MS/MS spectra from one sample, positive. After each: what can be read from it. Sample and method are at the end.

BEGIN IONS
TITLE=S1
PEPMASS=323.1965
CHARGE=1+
70.065 75 C4H8N+
84.081 431 C5H10N+
85.065 63 C5H9O+
86.060 51 C4H8NO+
86.097 41 C5H12N+
102.091 95 C5H12NO+
110.060 246 C6H8NO+
116.071 41 C5H10NO2+
120.081 136 C8H10N+
130.087 477 C6H12NO2+
131.082 43 C5H11N2O2+
132.066 37 C5H10NO3+
139.039 65 C7H7O3+
159.092 43 C10H11N2+
166.086 61 C9H12NO2+
214.144 88 C11H20NO3+
227.995 36
323.197 999 precursor
END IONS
Ion formula probably C17H27N2O4+. (p = 0.73). Eluted at 83 s.

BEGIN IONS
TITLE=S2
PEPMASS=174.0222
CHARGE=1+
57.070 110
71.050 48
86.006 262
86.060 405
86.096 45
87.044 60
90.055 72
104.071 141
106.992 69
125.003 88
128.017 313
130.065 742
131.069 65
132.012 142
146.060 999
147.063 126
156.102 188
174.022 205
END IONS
Probably not a sample metabolite as such: calcium adduct ion, CaC8H8NO+. (p = 0.56). Eluted at 82 s.

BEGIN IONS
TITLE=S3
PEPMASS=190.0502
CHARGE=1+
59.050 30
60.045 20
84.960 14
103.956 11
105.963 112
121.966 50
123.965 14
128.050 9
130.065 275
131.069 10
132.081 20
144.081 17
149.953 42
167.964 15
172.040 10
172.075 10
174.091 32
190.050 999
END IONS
Ion formula probably C10H8NO3+. This ion alone may not settle the call. (p = 0.75). Eluted at 80 s.

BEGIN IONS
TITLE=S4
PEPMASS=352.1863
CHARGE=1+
70.065 77 C4H8N+
72.081 655 C4H10N+
84.081 64 C5H10N+
91.892 57
116.071 67 C5H10NO2+
120.081 118 C8H10N+
136.076 197 C8H10NO+
143.082 100 C6H11N2O2+
143.118 999 C7H15N2O+
144.121 73
161.092 74 C6H13N2O3+
165.055 108 C9H9O3+
166.086 45 C9H12NO2+
171.113 309 C8H15N2O2+
182.082 295 C9H12NO3+
189.087 66 C7H13N2O4+
220.118 58 C9H18NO5+
352.186 57 precursor
END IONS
[M+H]+ of C17H25N3O5; a weak lead is Ala-Val-Tyr, CC(N)C(=O)NC(C(=O)NC(Cc1ccc(O)cc1)C(=O)O)C(C)C or something close to it. Class: Polypeptides. (p = 0.51). Eluted at 81 s.
Possible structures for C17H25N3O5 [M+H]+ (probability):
Ala-Val-Tyr, CC(N)C(=O)NC(C(=O)NC(Cc1ccc(O)cc1)C(=O)O)C(C)C 0.51
Val-Ala-Tyr, CC(NC(=O)C(N)C(C)C)C(=O)NC(Cc1ccc(O)cc1)C(=O)O 0.10
Gly-Leu-Tyr, CC(C)CC(NC(=O)CN)C(=O)NC(Cc1ccc(O)cc1)C(=O)O 0.08
other 0.31

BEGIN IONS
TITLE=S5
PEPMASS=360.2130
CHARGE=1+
86.097 999 C5H12N+
87.100 62
116.071 33
129.102 61 C6H13N2O+
164.107 31
199.181 340 C11H23N2O+
200.129 112 C10H18NO3+
200.185 37
227.175 163 C12H23N2O2+
247.129 79 C10H19N2O5+
307.165 77 C16H23N2O4+ (loss of 2 H2O + NH3)
325.176 56 C16H25N2O5+ (loss of H2O + NH3)
END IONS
C16H30N3O6+; most likely C16H29N3O6 as [M+H]+. No structure assigned. (p = 0.97). Eluted at 82 s.
Possible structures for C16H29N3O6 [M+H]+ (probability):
Ile-Ile-Asp, CCC(C)C(N)C(=O)NC(C(=O)NC(CC(=O)O)C(=O)O)C(C)CC 0.11
Ile-Leu-Asp, CCC(C)C(N)C(=O)NC(CC(C)C)C(=O)NC(CC(=O)O)C(=O)O 0.09
Leu-Ile-Asp, CCC(C)C(NC(=O)C(N)CC(C)C)C(=O)NC(CC(=O)O)C(=O)O 0.08
Leu-Leu-Asp, CC(C)CC(N)C(=O)NC(CC(C)C)C(=O)NC(CC(=O)O)C(=O)O 0.06
other 0.66

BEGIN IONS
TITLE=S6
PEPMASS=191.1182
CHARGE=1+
60.045 53 C2H6NO+
105.963 87
107.960 31
128.020 32
130.065 999 C9H8N+ indolylmethyl (quinolinium)
131.069 123
132.081 78 C9H10N+ (*Cc1c[nH]c2ccccc12)
149.953 31
174.092 140 C11H12NO+ (loss of NH3)
END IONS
[M+H]+ of C11H14N2O, probably Tryptophanol, NC(CO)Cc1c[nH]c2ccccc12. (p = 0.73). Eluted at 83 s.
Possible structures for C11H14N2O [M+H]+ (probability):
Tryptophanol, NC(CO)Cc1c[nH]c2ccccc12 0.73
other 0.27

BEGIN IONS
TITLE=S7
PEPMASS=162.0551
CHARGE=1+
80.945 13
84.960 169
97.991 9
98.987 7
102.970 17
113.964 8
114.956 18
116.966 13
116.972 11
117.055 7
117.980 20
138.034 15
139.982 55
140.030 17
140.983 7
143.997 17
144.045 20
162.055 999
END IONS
Reads as metal adduct ion. (p = 0.53). Eluted at 80 s.

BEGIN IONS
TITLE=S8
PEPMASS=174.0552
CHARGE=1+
71.049 34
86.006 76
86.060 134
87.044 68
104.071 38
106.992 111
116.071 34
125.003 124
128.017 81
128.049 50 C9H6N+ (loss of CH2O2)
130.065 235 C9H8N+ (loss of CO2)
132.012 43
146.060 999 C9H8NO+ (loss of CO)
147.063 80
156.102 69
158.003 107
174.055 719 precursor
END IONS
C10H8NO2+; most likely C10H7NO2 as [M+H]+. No structure assigned. This scan alone may not settle the call. (p = 0.72). Eluted at 84 s.
Possible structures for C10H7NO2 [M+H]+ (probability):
2-quinolinecarboxylic acid, O=C(O)c1ccc2ccccc2n1 0.19
other 0.81

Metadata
Sample origin: Homo sapiens
MS platform: Q Exactive
Preparation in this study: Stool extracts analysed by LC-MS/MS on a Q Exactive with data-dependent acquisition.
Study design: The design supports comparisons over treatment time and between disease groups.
Sample: time: week 1; clinical group: inflammatory bowel disease; material: feces
Study: Untargeted Metabolomics Samples UCSD
MassIVE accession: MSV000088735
